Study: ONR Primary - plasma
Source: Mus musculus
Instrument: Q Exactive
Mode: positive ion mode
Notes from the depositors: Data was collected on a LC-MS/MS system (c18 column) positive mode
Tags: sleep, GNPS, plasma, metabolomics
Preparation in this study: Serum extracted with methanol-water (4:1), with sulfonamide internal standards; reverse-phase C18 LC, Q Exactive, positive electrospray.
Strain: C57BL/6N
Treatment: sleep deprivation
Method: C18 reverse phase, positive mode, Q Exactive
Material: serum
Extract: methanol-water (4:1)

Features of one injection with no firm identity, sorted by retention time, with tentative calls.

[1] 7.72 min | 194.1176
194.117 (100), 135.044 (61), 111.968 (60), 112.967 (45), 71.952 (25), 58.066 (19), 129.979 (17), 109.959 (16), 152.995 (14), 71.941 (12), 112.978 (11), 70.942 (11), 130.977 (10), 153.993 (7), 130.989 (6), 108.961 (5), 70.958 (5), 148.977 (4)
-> Ion formula C11H16NO2+; adduct and structure open. A better scan would help confirm this. Some main peaks are unassigned, so the spectrum may be mixed.

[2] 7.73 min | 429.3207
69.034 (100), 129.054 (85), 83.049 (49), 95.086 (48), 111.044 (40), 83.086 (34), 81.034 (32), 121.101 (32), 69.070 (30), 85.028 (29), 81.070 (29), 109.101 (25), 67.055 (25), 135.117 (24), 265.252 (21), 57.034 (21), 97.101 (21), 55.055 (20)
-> [M+H]+ of C24H44O6; a weak lead is Sorbitan monooleate, CCCCCCCCC=CCCCCCCCC(=O)OCC(O)C1OCC(O)C1O or something close to it. Estimated probability 0.52.
Candidates for C24H44O6 [M+H]+, with the chance of each: Sorbitan monooleate, CCCCCCCCC=CCCCCCCCC(=O)OCC(O)C1OCC(O)C1O (0.50); CCCCCCCCC=CCCCCCCCC(=O)OC(CO)C1OCC(O)C1O (0.05); other (0.45)
Fragment ions: m/z 55.055 C4H7+; m/z 57.034 C3H5O+; m/z 67.055 C5H7+; m/z 69.034 C4H5O+; m/z 69.070 C5H9+; m/z 81.034 C5H5O+; m/z 81.070 C6H9+; m/z 83.049 C5H7O+; m/z 83.086 C6H11+; m/z 85.028 C4H5O2+; m/z 95.086 C7H11+; m/z 97.101 C7H13+; m/z 109.101 C8H13+; m/z 111.044 C6H7O2+; m/z 121.101 C9H13+; m/z 129.054 C6H9O3+; m/z 135.117 C10H15+; m/z 265.252 C18H33O+

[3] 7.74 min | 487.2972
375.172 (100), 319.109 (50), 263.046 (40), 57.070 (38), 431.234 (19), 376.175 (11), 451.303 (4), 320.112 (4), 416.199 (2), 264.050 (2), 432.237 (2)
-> [M+H]+ of C29H43O4P; best candidate, uncertain: CC(C)(C)c1cc2c(c(C(C)(C)C)c1)OP(=O)(O)Oc1c(cc(C(C)(C)C)cc1C(C)(C)C)C2. Estimated probability 0.53.
Candidates for C29H43O4P [M+H]+, with the chance of each: CC(C)(C)c1cc2c(c(C(C)(C)C)c1)OP(=O)(O)Oc1c(cc(C(C)(C)C)cc1C(C)(C)C)C2 (0.53); CC(C)(C)c1ccc2c(C(C)(C)C)c1Cc1c(C(C)(C)C)ccc(c1C(C)(C)C)OP(=O)(O)O2 (0.04); COP1(=O)Oc2c(cc(C(C)(C)C)cc2C(C)(C)C)-c2cc(C(C)(C)C)cc(C(C)(C)C)c2O1 (0.04); CC(C)(C)c1cc2c(c(C(C)(C)C)c1)Cc1c(cc(C(C)(C)C)cc1C(C)(C)C)OP(=O)(O)O2 (0.04); other (0.35)
Fragment ions: m/z 57.070 C4H9+; m/z 263.046 C13H12O4P+; m/z 319.109 C17H20O4P+; m/z 375.172 C21H28O4P+; m/z 431.234 C25H36O4P+

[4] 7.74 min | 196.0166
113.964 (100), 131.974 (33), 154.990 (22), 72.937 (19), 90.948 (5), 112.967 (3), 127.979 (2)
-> Reads as inorganic or metal-containing ion. Estimated probability 0.80.

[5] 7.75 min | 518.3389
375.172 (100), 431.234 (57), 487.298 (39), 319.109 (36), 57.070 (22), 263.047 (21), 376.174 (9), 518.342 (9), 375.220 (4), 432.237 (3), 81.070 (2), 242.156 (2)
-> Precursor loses CH5N to 487.298. Low-mass fragments fit 57.070 C4H9+.

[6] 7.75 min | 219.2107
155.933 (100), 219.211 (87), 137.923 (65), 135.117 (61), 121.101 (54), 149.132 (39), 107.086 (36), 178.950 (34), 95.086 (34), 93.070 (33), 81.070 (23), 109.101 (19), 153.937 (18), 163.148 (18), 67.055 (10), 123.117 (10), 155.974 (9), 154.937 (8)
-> Ion formula C16H27+; adduct and structure open. Estimated probability 0.99.
Fragment ions: m/z 67.055 C5H7+; m/z 81.070 C6H9+; m/z 93.070 C7H9+; m/z 95.086 C7H11+; m/z 107.086 C8H11+; m/z 109.101 C8H13+; m/z 121.101 C9H13+; m/z 123.117 C9H15+; m/z 135.117 C10H15+; m/z 149.132 C11H17+; m/z 163.148 C12H19+; m/z 219.211 C16H27+ (precursor)

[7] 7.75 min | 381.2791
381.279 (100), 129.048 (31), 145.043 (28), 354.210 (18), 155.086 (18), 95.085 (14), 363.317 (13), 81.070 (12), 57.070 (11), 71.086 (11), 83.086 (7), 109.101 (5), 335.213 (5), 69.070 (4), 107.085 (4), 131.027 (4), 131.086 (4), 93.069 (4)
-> Low-mass fragments fit 155.086 C12H11+, 131.086 C10H11+, 109.101 C8H13+, 95.085 C7H11+, 93.069 C7H9+, 83.086 C6H11+, 81.070 C6H9+, 71.086 C5H11+, 69.070 C5H9+, 57.070 C4H9+.

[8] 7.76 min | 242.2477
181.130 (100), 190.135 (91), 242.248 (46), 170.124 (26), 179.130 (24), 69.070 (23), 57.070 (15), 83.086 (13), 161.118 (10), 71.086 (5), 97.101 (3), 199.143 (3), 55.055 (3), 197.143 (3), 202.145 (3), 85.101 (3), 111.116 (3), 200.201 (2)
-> Best ion formula, uncertain: C15H32NO+. This spectrum alone may not be enough to confirm it. Some main peaks are unassigned, so the spectrum may be mixed.

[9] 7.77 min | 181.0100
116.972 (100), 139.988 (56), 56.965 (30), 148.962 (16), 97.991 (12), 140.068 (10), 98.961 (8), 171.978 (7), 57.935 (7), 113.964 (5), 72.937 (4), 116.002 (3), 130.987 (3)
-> Reads as inorganic or metal-containing ion. Estimated probability 0.80.

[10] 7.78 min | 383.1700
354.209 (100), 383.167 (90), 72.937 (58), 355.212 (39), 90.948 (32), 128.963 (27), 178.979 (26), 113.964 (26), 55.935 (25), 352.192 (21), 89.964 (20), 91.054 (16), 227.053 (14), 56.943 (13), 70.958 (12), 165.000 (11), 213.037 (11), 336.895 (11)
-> Reads as iron adduct ion (FeC13H33N3O6+). A better scan would help confirm this. Estimated probability 0.81.

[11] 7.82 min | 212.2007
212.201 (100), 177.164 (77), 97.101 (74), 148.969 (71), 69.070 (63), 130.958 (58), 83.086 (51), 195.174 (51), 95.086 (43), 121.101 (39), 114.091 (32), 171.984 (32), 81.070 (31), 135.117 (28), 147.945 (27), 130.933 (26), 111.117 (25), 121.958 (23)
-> Ion formula C13H26NO+; adduct and structure open. A better scan would help confirm this. Estimated probability 0.98.
Fragment ions: m/z 69.070 C5H9+; m/z 81.070 C6H9+; m/z 83.086 C6H11+; m/z 95.086 C7H11+; m/z 97.101 C7H13+; m/z 111.117 C8H15+; m/z 114.091 C6H12NO+; m/z 135.117 C10H15+; m/z 177.164 C13H21+; m/z 195.174 C13H23O+; m/z 212.201 C13H26NO+ (precursor)

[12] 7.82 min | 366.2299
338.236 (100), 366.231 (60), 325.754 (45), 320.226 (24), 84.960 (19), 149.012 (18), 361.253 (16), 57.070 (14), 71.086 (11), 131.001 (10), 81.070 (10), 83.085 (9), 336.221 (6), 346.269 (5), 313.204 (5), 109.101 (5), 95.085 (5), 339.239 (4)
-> Precursor loses CO to 338.236, CH2O2 to 320.226. Low-mass fragments fit 83.085 C6H11+, 81.070 C6H9+, 71.086 C5H11+, 57.070 C4H9+.

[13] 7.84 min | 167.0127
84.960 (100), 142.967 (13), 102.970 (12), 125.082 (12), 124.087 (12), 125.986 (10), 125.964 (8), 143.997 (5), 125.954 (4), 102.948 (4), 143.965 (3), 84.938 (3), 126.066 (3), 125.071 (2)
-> Reads as inorganic or metal-containing ion. Estimated probability 0.80.

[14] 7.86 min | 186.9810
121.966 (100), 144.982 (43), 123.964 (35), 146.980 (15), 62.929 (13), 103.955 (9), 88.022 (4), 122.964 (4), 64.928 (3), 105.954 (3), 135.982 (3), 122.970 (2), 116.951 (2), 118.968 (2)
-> Reads as inorganic or metal-containing ion. Estimated probability 0.80.

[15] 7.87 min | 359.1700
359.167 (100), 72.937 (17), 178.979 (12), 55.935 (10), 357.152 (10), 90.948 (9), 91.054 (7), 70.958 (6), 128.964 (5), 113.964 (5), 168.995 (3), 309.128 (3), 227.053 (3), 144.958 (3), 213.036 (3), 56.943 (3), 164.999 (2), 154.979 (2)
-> Reads as iron adduct ion (FeC17H35O2S+). A better scan would help confirm this. Estimated probability 0.75.

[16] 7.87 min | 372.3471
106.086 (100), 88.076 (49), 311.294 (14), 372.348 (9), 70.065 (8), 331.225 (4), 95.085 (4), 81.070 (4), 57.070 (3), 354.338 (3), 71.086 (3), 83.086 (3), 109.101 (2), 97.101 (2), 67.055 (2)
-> [M+H]+ of C22H45NO3; probably N,N-bis(2-hydroxyethyl)octadecanamide, CCCCCCCCCCCCCCCCCC(=O)N(CCO)CCO or a near isomer. Class: Fatty Acyls. Estimated probability 0.76.
Candidates for C22H45NO3 [M+H]+, with the chance of each: N,N-bis(2-hydroxyethyl)octadecanamide, CCCCCCCCCCCCCCCCCC(=O)N(CCO)CCO (0.76); other (0.24)
Fragment ions: m/z 70.065 C4H8N+; m/z 88.076 C4H10NO+; m/z 106.086 C4H12NO2+; m/z 311.294 C20H39O2+; m/z 372.348 C22H46NO3+ (precursor)

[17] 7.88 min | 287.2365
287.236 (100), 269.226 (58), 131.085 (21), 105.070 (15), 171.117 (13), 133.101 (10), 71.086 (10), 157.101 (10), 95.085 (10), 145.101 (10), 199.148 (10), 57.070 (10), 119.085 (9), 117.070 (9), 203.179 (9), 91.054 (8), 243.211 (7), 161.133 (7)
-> Ion C20H31O+, likely [M+H-H2O]+ of C20H32O2; structure open. Estimated probability 0.86.
Fragment ions: m/z 57.070 C4H9+; m/z 71.086 C5H11+; m/z 91.054 C7H7+; m/z 95.085 C7H11+; m/z 105.070 C8H9+; m/z 117.070 C9H9+; m/z 119.085 C9H11+; m/z 131.085 C10H11+; m/z 133.101 C10H13+; m/z 145.101 C11H13+; m/z 157.101 C12H13+; m/z 161.133 C12H17+; m/z 171.117 C13H15+; m/z 199.148 C15H19+; m/z 203.179 C15H23+; m/z 243.211 C18H27+; m/z 269.226 C20H29+; m/z 287.236 C20H31O+ (precursor)

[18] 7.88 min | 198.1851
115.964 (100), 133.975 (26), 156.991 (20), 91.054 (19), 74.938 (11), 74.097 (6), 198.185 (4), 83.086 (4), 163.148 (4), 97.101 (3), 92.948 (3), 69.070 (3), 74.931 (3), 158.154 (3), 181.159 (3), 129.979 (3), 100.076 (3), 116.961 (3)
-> Ion formula C12H24NO+; adduct and structure open. A better scan would help confirm this. Some main peaks are unassigned, so the spectrum may be mixed.

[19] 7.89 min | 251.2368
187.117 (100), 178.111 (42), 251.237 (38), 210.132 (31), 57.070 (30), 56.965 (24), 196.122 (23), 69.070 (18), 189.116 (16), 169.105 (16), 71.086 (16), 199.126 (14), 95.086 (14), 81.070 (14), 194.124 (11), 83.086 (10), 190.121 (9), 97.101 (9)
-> Ion formula C17H31O+; adduct and structure open. A better scan would help confirm this. Some main peaks are unassigned, so the spectrum may be mixed.

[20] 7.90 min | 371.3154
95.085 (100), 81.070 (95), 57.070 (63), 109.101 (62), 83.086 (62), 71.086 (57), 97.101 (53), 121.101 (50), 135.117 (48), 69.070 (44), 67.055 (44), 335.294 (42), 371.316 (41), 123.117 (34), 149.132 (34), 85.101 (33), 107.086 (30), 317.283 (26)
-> [M+H]+ of C22H42O4; probably Docosanedioate, O=C(O)CCCCCCCCCCCCCCCCCCCCC(=O)O or a near isomer. Class: Fatty Acyls. Estimated probability 0.70.
Candidates for C22H42O4 [M+H]+, with the chance of each: Docosanedioate, O=C(O)CCCCCCCCCCCCCCCCCCCCC(=O)O (0.70); other (0.30)
Fragment ions: m/z 57.070 C4H9+; m/z 67.055 C5H7+; m/z 69.070 C5H9+; m/z 71.086 C5H11+; m/z 81.070 C6H9+; m/z 83.086 C6H11+; m/z 85.101 C6H13+; m/z 95.085 C7H11+; m/z 97.101 C7H13+; m/z 107.086 C8H11+; m/z 109.101 C8H13+; m/z 121.101 C9H13+; m/z 123.117 C9H15+; m/z 135.117 C10H15+; m/z 149.132 C11H17+; m/z 317.283 C22H37O+; m/z 335.294 C22H39O2+; m/z 371.316 C22H43O4+ (precursor)

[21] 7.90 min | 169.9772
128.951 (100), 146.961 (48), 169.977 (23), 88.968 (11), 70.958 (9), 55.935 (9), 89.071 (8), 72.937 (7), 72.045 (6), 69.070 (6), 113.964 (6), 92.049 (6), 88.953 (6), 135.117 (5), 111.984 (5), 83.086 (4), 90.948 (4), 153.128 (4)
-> Reads as inorganic or metal-containing ion. Estimated probability 0.80.

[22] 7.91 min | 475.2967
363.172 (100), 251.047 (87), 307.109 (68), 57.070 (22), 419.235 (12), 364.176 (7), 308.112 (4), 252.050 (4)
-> Ion C28H44O4P+, likely [M+H]+ of C28H43O4P; structure open. Class: Organic phosphoric acids and derivatives. Estimated probability 0.90.
Candidates for C28H43O4P [M+H]+, with the chance of each: bis(2,4-ditert-butylphenyl) hydrogen phosphate, CC(C)(C)c1ccc(OP(=O)(O)Oc2ccc(C(C)(C)C)cc2C(C)(C)C)c(C(C)(C)C)c1 (0.30); bis(2,6-ditert-butylphenyl) hydrogen phosphate, CC(C)(C)c1cccc(C(C)(C)C)c1OP(=O)(O)Oc1c(C(C)(C)C)cccc1C(C)(C)C (0.07); CC(C)(C)CC(C)(C)c1ccc(OP(=O)(O)Oc2ccc(C(C)(C)CC(C)(C)C)cc2)cc1 (0.04); bis(3,5-ditert-butylphenyl) hydrogen phosphate, CC(C)(C)c1cc(OP(=O)(O)Oc2cc(C(C)(C)C)cc(C(C)(C)C)c2)cc(C(C)(C)C)c1 (0.03); other (0.56)
Fragment ions: m/z 57.070 C4H9+; m/z 251.047 C12H12O4P+; m/z 307.109 C16H20O4P+; m/z 363.172 C20H28O4P+; m/z 419.235 C24H36O4P+

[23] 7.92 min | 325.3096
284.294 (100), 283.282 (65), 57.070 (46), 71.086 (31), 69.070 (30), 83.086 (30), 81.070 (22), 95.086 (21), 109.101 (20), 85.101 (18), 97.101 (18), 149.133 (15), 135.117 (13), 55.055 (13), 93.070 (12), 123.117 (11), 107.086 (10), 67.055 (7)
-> Best ion formula, uncertain: C21H41O2+. Estimated probability 0.88.
Fragment ions: m/z 55.055 C4H7+; m/z 57.070 C4H9+; m/z 67.055 C5H7+; m/z 69.070 C5H9+; m/z 71.086 C5H11+; m/z 81.070 C6H9+; m/z 83.086 C6H11+; m/z 85.101 C6H13+; m/z 93.070 C7H9+; m/z 95.086 C7H11+; m/z 97.101 C7H13+; m/z 107.086 C8H11+; m/z 109.101 C8H13+; m/z 123.117 C9H15+; m/z 135.117 C10H15+; m/z 149.133 C11H17+

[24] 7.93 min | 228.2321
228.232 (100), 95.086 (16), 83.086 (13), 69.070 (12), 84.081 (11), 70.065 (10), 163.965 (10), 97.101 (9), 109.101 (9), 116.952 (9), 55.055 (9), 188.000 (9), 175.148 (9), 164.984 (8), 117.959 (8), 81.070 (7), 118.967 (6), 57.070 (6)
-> Ion C14H30NO+, likely [M+H]+ of C14H29NO; structure open. Estimated probability 0.85.
Fragment ions: m/z 55.055 C4H7+; m/z 57.070 C4H9+; m/z 69.070 C5H9+; m/z 70.065 C4H8N+; m/z 81.070 C6H9+; m/z 83.086 C6H11+; m/z 84.081 C5H10N+; m/z 95.086 C7H11+; m/z 97.101 C7H13+; m/z 109.101 C8H13+; m/z 228.232 C14H30NO+ (precursor)

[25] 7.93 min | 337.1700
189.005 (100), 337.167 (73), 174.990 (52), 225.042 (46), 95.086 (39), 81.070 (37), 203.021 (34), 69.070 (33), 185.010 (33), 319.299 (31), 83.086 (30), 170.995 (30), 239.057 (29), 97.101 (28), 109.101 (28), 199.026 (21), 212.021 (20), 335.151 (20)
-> Low-mass fragments fit 109.101 C8H13+, 97.101 C7H13+, 95.086 C7H11+, 83.086 C6H11+, 81.070 C6H9+, 69.070 C5H9+.
